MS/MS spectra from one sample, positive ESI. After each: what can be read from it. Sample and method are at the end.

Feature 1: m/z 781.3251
++++ [above 70% of base peak]: 781.326 [C36H54NaO17+ precursor]. +++ [30-70%]: 721.302 [C34H50NaO15+ (C2H4O2 lost)]. ++ [10-30%]: 279.175 [C20H23O+]	661.285	722.303. + [below 10%]: 280.177	339.199 [C15H31O8+]	541.240	601.263	662.292	723.310 [C34H52NaO15+ (C2H2O2 lost)]	778.432	779.403	779.458.
Result: Likely formula C36H54O17 ([M+Na]+, ion C36H54NaO17+). Elutes at 342 s.

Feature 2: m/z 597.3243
++++ [above 70% of base peak]: 597.325 [C29H50NaO11+ precursor]. ++ [10-30%]: 409.220	595.341. + [below 10%]: 189.113 [C9H17O4+]	211.095	227.129 [C12H19O4+]	337.105	338.109	371.208 [C19H31O7+]	387.236	407.057	410.222	437.217 [C21H34NaO8+ (C8H16O3 lost)]	438.214.
Result: Best ion formula, uncertain: C29H50NaO11+. Elutes at 343 s.

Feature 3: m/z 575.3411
++++ [above 70% of base peak]: 337.105. +++ [30-70%]: 125.096 [C8H13O+]	189.111 [C9H17O4+]	227.126 [C12H19O4+]	261.108 [C15H17O4+]	387.236 [C20H35O7+ (C9H16O4 lost)]. ++ [10-30%]: 171.100 [C9H15O3+]	228.130	245.139 [C12H21O5+]	338.109	365.134	369.228 [C20H33O6+]	415.233 [C21H35O8+ (C8H16O3 lost)]	557.329 [C29H49O10+ (H2O lost)].
Result: Best ion formula, uncertain: C29H51O11+. Elutes at 345 s.

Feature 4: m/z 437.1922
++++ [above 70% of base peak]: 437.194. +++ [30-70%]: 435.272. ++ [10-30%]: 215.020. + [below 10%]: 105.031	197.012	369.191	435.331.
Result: Best ion formula, uncertain: C24H30NaO6+. This scan alone may not settle the call. Elutes at 346 s.

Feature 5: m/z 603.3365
++++ [above 70% of base peak]: 227.127 [C12H19O4+]. +++ [30-70%]: 125.096 [C8H13O+]	189.111 [C9H17O4+]	397.219 [C21H33O7+]	415.233 [C21H35O8+ (C9H16O4 lost)]. ++ [10-30%]: 153.091 [C9H13O2+]	171.100 [C9H15O3+]	228.131	365.137	379.214 [C21H31O6+]	398.224	416.235	567.316 [C30H47O10+ (2 H2O lost)]	585.328 [C30H49O11+ (H2O lost)].
Result: Best ion formula, uncertain: C30H51O12+. Elutes at 350 s.

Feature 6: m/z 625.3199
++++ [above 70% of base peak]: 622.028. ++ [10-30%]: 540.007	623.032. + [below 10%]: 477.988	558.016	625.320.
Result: Best ion formula, uncertain: C30H50NaO12+. This scan alone may not settle the call. Much of the strong signal is not assigned to this ion. Elutes at 350 s.

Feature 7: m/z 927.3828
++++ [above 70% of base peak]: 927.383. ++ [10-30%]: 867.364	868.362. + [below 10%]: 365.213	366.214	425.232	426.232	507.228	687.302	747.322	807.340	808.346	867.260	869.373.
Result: Neutral losses: C2H4O2 to 867.364, C6H12O6 to 747.322. Elutes at 351 s.

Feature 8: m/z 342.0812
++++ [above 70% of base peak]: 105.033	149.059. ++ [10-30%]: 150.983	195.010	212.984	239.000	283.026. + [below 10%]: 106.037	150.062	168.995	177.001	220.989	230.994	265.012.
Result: Reads as calcium adduct ion (CaC17H19N2OCl+). Elutes at 360 s.

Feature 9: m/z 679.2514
++++ [above 70% of base peak]: 365.135. +++ [30-70%]: 337.105. ++ [10-30%]: 338.106	366.139. + [below 10%]: 337.232	365.204 [C22H30NaO3+]	365.224.
Result: Tentatively 2-(2-benzoyloxyethoxy)ethyl 4-methylbenzoate, Cc1ccc(C(=O)OCCOCCOC(=O)c2ccccc2)cc1 (C19H20O5, [2M+Na]+). Likely class: Benzene and substituted derivatives. Another ion of the same compound would help confirm this. Elutes at 377 s.

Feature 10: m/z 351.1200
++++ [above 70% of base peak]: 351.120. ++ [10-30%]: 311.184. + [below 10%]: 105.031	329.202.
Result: Best ion formula, uncertain: C21H19O5+. This scan alone may not settle the call. Elutes at 381 s.

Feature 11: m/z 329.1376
++++ [above 70% of base peak]: 149.059 [C9H9O2+ (C10H12O3 lost)]. +++ [30-70%]: 105.033 [C7H5O+]	163.074 [C10H11O2+ (C9H10O3 lost)]. ++ [10-30%]: 119.049 [C8H7O+]. + [below 10%]: 150.063	164.076.
Result: Tentatively 2-(2-benzoyloxyethoxy)ethyl 4-methylbenzoate, Cc1ccc(C(=O)OCCOCCOC(=O)c2ccccc2)cc1 (C19H20O5, [M+H]+). Likely class: Benzene and substituted derivatives. Elutes at 382 s.
Ranked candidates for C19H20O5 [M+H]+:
- 0.61 2-(2-benzoyloxyethoxy)ethyl 4-methylbenzoate, Cc1ccc(C(=O)OCCOCCOC(=O)c2ccccc2)cc1
- 0.39 other

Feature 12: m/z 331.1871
++++ [above 70% of base peak]: 149.059. ++ [10-30%]: 105.033 [C7H5O+]	119.049 [C8H7O+]	150.062	163.073 [C8H12NaO2+ (C10H16O2 lost)]. + [below 10%]: 331.189 [C18H28NaO4+ precursor].
Result: Tentatively 2-(2-heptoxyethoxy)ethyl benzoate, CCCCCCCOCCOCCOC(=O)c1ccccc1 (C18H28O4, [M+Na]+). This scan alone may not settle the call. Elutes at 383 s.
Ranked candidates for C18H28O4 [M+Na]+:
- 0.53 2-(2-heptoxyethoxy)ethyl benzoate, CCCCCCCOCCOCCOC(=O)c1ccccc1
- 0.47 other

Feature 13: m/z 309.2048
++++ [above 70% of base peak]: 193.121 [C12H17O2+ (C6H12O2 lost)]. +++ [30-70%]: 165.090 [C10H13O2+ (C8H16O2 lost)]. ++ [10-30%]: 194.125. + [below 10%]: 93.070 [C7H9+]	95.051	105.036	123.041	149.060 [C9H9O2+ (C9H20O2 lost)]	164.105	166.092	179.106 [C11H15O2+ (C7H14O2 lost)]	192.134	263.198 [C17H27O2+ (CH2O2 lost)]	291.187.
Result: Likely formula C18H28O4 ([M+H]+, ion C18H29O4+). Elutes at 384 s.

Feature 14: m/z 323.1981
++++ [above 70% of base peak]: 136.999 [C3H6O4P+ (C12H26O lost)]. ++ [10-30%]: 109.005 [C2H6O3P+]	155.010. + [below 10%]: 138.004	211.075	223.074 [C8H16O5P+ (C7H16 lost)].
Result: Likely butyl 3-dibutoxyphosphorylpropanoate, CCCCOC(=O)CCP(=O)(OCCCC)OCCCC (C15H31O5P, [M+H]+). Likely class: Organic phosphonic acids and derivatives. Elutes at 387 s.
Ranked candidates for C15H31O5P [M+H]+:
- 0.71 butyl 3-dibutoxyphosphorylpropanoate, CCCCOC(=O)CCP(=O)(OCCCC)OCCCC
- 0.29 other

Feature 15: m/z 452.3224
++++ [above 70% of base peak]: 155.069 [C8H11O3+]. +++ [30-70%]: 163.132 [C8H19O3+]	217.108 [C10H17O5+]. ++ [10-30%]: 89.062	111.045 [C6H7O2+]	127.075 [C7H11O2+]	145.120 [C8H17O2+]	149.059 [C9H9O2+]	157.086 [C8H13O3+]	173.081 [C8H13O4+]	255.160	261.135	295.075	317.193.
Result: Tentatively Bis[2-(2-butoxyethoxy)ethyl] hexandioate, CCCCOCCOCCOC(=O)CCCCC(=O)OCCOCCOCCCC (C22H42O8, [M+NH4]+). Elutes at 399 s.
Ranked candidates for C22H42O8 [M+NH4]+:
- 0.66 Bis[2-(2-butoxyethoxy)ethyl] hexandioate, CCCCOCCOCCOC(=O)CCCCC(=O)OCCOCCOCCCC
- 0.05 bis[2-[2-(2-methylpropoxy)ethoxy]ethyl] hexanedioate, CC(C)COCCOCCOC(=O)CCCCC(=O)OCCOCCOCC(C)C
- 0.29 other

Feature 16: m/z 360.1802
++++ [above 70% of base peak]: 105.034 [C7H5O+]	163.075 [C10H11O2+ (C10H15NO3 lost)]. ++ [10-30%]: 215.022. + [below 10%]: 106.037	164.078	197.012.
Result: Tentatively Di(propylene glycol) dibenzoate, CC(COCC(C)OC(=O)c1ccccc1)OC(=O)c1ccccc1 (C20H22O5, [M+NH4]+). Likely class: Benzene and substituted derivatives. Elutes at 404 s.
Ranked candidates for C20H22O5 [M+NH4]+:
- 0.62 Di(propylene glycol) dibenzoate, CC(COCC(C)OC(=O)c1ccccc1)OC(=O)c1ccccc1
- 0.14 2-(2-benzoyloxypropoxy)propyl benzoate, CC(COC(=O)c1ccccc1)OCC(C)OC(=O)c1ccccc1
- 0.06 2-(1-benzoyloxypropan-2-yloxy)propyl benzoate, CC(COC(=O)c1ccccc1)OC(C)COC(=O)c1ccccc1
- 0.04 3-(3-benzoyloxypropoxy)propyl benzoate, O=C(OCCCOCCCOC(=O)c1ccccc1)c1ccccc1
- 0.14 other

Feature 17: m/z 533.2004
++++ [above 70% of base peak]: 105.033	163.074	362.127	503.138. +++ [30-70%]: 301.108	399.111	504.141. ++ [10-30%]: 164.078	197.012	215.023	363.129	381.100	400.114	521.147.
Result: Best ion formula, uncertain: C26H26FN8O4+. This spectrum alone may not be enough to confirm it. Elutes at 405 s.
Ranked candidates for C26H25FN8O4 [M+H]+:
- 0.43 C#CCN(Cc1cc2c(=O)[nH]c(C)nc2cc1C)c1ccc(C(=O)NC(CCc2nn[nH]n2)C(=O)O)c(F)c1
- 0.57 other

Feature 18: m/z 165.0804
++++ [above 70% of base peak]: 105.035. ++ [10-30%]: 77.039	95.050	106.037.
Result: Best ion formula, uncertain: C10H11O2+. The selected precursor is its M+2 isotope peak. Elutes at 408 s.

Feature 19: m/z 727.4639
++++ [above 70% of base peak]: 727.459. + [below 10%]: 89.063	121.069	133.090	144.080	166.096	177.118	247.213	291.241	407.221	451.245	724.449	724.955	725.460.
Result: Best ion formula, uncertain: C37H68NaO12+. Another ion of the same compound would help confirm this. Elutes at 417 s.

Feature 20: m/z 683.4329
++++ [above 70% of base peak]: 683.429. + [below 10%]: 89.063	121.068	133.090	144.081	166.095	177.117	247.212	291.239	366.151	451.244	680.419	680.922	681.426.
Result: Best ion formula, uncertain: C35H64NaO11+. This scan alone may not settle the call. Elutes at 418 s.

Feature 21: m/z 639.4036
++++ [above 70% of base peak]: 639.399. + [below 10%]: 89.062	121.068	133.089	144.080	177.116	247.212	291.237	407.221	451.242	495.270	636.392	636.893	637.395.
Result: Best ion formula, uncertain: C33H60NaO10+. This scan alone may not settle the call. Elutes at 420 s.

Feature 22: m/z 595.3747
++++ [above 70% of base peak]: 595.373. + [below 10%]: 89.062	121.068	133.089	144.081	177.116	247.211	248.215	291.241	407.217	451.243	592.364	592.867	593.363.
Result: Best ion formula, uncertain: C31H56NaO9+. This scan alone may not settle the call. Elutes at 420 s.

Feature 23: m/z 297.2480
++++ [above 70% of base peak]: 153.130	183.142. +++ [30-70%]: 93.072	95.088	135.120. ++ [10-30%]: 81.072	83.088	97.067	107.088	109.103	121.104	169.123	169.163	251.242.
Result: Neutral losses: CH2O2 to 251.242. Elutes at 425 s.

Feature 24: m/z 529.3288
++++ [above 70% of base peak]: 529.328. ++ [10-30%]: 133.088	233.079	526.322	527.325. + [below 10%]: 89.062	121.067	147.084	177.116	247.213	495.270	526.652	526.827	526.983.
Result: Ion formula C26H51NaO7P+; adduct and structure open. Another ion of the same compound would help confirm this. Elutes at 427 s.

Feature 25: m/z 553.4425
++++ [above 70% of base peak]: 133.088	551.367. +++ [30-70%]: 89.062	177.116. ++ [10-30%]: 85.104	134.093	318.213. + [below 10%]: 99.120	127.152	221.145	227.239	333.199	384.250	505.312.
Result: Best ion formula, uncertain: C28H61N2O8+. Another ion of the same compound would help confirm this. Elutes at 436 s.

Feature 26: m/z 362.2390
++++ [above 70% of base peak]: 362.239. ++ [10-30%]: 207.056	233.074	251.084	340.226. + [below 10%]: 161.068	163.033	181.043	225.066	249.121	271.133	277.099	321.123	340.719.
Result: Reads as calcium adduct ion (CaC17H39N2OCl+). Elutes at 443 s.

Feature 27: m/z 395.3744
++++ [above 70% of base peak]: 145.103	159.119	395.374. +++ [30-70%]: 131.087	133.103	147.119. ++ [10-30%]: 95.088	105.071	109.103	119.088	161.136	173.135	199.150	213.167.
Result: Unknown. Elutes at 472 s.

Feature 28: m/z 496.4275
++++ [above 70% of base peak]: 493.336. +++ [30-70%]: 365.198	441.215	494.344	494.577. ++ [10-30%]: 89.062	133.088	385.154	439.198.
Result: Best ion formula, uncertain: C26H58NO7+. This scan alone may not settle the call. Much of the strong signal is not assigned to this ion. Elutes at 486 s.

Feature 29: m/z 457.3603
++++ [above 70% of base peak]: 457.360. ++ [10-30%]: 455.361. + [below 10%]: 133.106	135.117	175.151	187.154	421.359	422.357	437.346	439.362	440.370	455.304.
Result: Best ion formula, uncertain: C30H47O3+. The selected precursor is its M+2 isotope peak. Elutes at 489 s.

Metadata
Source: Homo sapiens
Acquired on: maXis
Preparation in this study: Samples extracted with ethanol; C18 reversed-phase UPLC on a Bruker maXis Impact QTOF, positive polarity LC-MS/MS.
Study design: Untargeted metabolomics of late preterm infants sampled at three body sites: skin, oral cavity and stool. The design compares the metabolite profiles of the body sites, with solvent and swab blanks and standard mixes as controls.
Method: C18 RP-UPLC maXis Impact positive mode
Material: skin swab
Clinical group: healthy late preterm infant
Keywords: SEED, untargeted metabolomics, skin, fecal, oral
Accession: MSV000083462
